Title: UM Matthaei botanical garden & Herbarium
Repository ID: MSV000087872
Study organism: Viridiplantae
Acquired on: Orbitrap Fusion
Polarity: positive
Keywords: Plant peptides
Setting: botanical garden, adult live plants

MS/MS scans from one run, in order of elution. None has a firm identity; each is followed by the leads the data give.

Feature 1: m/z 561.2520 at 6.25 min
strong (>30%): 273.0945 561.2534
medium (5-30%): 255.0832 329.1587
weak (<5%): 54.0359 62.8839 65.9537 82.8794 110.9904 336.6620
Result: Best ion formula, uncertain: C24H42NaO13+.
Peaks: 273.0945: C10H18NaO7+; 561.2534: C24H42NaO13+ (precursor)

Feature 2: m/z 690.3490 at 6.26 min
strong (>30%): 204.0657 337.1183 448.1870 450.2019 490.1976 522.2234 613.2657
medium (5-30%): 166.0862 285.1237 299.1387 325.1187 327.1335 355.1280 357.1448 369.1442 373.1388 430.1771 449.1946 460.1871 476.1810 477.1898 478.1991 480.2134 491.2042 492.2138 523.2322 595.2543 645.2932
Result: Best ion formula, uncertain: C37H48N5O8+.
Peaks: 166.0862: C9H12NO2+; 204.0657: C11H10NO3+; 285.1237: C16H17N2O3+; 299.1387: C17H19N2O3+; 325.1187: C18H17N2O4+; 337.1183: C19H17N2O4+; 357.1448: C19H21N2O5+; 369.1442: C20H21N2O5+; 373.1388: C17H19N5O5+•; 430.1771: C25H24N3O4+; 448.1870: C25H26N3O5+; 449.1946: C25H27N3O5+•; 450.2019: C25H28N3O5+; 460.1871: C26H26N3O5+; 476.1810: C26H26N3O6+; 480.2134: C26H30N3O6+; 490.1976: C27H28N3O6+; 492.2138: C27H30N3O6+; 522.2234: C28H32N3O7+; 595.2543: C34H35N4O6+ loss of C3H13NO2; 613.2657: C34H37N4O7+ loss of C3H11NO; 645.2932: C35H41N4O8+ loss of C2H7N

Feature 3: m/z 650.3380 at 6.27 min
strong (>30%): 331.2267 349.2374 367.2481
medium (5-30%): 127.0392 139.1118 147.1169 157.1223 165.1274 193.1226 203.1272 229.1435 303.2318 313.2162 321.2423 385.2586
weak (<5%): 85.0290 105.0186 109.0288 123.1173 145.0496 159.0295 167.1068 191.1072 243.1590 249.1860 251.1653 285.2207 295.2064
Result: C30H52NO14+; most likely C30H48O14 as [M+NH4]+. No structure assigned.
Peaks: 85.0290: C4H5O2+; 127.0392: C6H7O3+; 139.1118: C9H15O+; 145.0496: C6H9O4+; 147.1169: C11H15+; 157.1223: C9H17O2+; 165.1274: C11H17O+; 193.1226: C12H17O2+; 203.1272: C10H19O4+; 229.1435: C12H21O4+; 243.1590: C13H23O4+; 303.2318: C20H31O2+; 313.2162: C21H29O2+; 321.2423: C20H33O3+; 331.2267: C21H31O3+; 349.2374: C21H33O4+; 367.2481: C21H35O5+; 385.2586: C21H37O6+
